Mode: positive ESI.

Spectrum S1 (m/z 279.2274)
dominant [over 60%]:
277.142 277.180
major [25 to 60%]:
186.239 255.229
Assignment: Ion formula C16H32NaO2+; adduct and structure open. This ion alone may not settle the call. Some main peaks are unassigned, so the spectrum may be mixed. Eluted at 8.5 min.

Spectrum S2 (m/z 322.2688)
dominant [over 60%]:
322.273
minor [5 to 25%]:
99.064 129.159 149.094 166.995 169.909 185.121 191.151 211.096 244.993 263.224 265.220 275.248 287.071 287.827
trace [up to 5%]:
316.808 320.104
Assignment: Tentative composition C18H37NNaO2+. This ion alone may not settle the call. Eluted at 6.9 min.

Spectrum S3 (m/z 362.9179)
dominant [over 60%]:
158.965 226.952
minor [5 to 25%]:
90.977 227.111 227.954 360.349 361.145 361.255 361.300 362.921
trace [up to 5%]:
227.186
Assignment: Likely inorganic or metal-containing ion. Eluted at 9.4 min.

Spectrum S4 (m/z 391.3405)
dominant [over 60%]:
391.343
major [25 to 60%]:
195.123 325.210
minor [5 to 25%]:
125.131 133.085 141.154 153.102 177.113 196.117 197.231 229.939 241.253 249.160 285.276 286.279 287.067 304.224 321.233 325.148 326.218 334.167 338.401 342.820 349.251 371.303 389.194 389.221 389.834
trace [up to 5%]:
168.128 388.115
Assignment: Likely formula C22H46O5 ([M+H]+, ion C22H47O5+). Eluted at 7.5 min.

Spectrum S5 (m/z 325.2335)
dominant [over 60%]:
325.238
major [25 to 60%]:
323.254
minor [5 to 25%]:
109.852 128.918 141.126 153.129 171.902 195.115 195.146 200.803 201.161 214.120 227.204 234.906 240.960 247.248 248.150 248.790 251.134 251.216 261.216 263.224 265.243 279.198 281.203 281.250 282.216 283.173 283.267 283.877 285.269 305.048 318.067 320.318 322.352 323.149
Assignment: Tentative composition C17H34NaO4+. This ion alone may not settle the call. Some main peaks are unassigned, so the spectrum may be mixed. Eluted at 6.6 min.

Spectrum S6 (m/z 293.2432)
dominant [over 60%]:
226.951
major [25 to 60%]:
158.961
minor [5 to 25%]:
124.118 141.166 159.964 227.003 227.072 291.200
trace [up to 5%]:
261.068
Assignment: Tentative composition C17H34NaO2+. This ion alone may not settle the call. Some main peaks are unassigned, so the spectrum may be mixed. Eluted at 8.7 min.

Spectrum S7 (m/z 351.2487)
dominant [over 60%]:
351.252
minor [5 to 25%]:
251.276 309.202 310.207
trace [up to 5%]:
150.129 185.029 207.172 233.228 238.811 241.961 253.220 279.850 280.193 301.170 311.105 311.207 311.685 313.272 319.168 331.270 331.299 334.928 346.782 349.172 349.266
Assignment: Tentative composition C19H36NaO4+. This ion alone may not settle the call. Eluted at 6.9 min.

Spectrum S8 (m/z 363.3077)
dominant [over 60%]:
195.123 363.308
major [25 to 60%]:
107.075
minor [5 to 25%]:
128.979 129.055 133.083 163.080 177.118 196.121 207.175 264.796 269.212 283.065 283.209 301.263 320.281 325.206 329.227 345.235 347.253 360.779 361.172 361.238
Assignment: [M+H]+ of C20H42O5; a weak lead is 3,6,9,12-Tetraoxatetracosan-1-ol, CCCCCCCCCCCCOCCOCCOCCOCCO or something close to it. Some main peaks are unassigned, so the spectrum may be mixed. Eluted at 6.1 min.

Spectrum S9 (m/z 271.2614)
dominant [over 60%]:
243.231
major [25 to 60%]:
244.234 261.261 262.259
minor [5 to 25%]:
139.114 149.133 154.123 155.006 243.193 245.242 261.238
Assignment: [M+H]+ of C17H34O2; a weak lead is Ethyl pentadecanoate, CCCCCCCCCCCCCCC(=O)OCC or something close to it. Some main peaks are unassigned, so the spectrum may be mixed. Eluted at 8.8 min.

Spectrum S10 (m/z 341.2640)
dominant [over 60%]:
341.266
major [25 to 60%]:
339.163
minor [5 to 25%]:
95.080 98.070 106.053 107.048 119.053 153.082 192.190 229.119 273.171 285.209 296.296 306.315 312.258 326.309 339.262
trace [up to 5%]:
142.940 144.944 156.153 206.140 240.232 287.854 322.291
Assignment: Tentative composition C18H38NaO4+. This ion alone may not settle the call. Eluted at 6.0 min.

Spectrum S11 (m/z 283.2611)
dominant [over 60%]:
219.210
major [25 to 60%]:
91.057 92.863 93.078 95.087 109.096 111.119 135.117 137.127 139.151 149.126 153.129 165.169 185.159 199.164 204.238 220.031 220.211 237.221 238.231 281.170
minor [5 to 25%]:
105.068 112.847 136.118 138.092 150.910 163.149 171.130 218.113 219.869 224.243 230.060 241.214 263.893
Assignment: Tentative composition C18H35O2+. Some main peaks are unassigned, so the spectrum may be mixed. Eluted at 8.6 min.

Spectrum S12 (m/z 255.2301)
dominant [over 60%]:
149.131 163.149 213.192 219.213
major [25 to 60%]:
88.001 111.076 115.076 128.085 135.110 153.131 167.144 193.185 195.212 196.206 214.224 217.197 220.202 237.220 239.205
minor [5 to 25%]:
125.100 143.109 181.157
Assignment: Ion formula C16H31O2+; adduct and structure open. A better scan would help confirm this. Some main peaks are unassigned, so the spectrum may be mixed. Eluted at 6.2 min.

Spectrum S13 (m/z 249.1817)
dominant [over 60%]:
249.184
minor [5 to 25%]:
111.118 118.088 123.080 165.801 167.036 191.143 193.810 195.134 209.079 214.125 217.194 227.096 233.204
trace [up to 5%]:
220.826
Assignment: Ion formula C14H26NaO2+; adduct and structure open. This ion alone may not settle the call. Eluted at 6.7 min.

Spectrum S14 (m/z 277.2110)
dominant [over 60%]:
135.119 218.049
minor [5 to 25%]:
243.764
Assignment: Tentative composition C16H30NaO2+. This ion alone may not settle the call. Eluted at 8.0 min.

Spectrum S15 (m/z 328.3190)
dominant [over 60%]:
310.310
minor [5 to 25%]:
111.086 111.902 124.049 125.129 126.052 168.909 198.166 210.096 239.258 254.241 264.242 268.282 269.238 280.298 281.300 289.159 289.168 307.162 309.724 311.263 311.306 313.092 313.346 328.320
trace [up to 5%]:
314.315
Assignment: Tentative composition C20H42NO2+. Eluted at 6.2 min.

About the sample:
Sample origin: Homo sapiens
Instrument: maXis
Study design: Skin swab samples were collected from 17 facial spots of one volunteer every day for 10 days to map the skin surface chemistry over time. Beauty products used by the subject were also analysed to relate skin molecules to product exposure.
Preparation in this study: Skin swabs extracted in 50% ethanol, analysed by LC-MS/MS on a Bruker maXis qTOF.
Material: facial skin swab
Time: day 9
Title: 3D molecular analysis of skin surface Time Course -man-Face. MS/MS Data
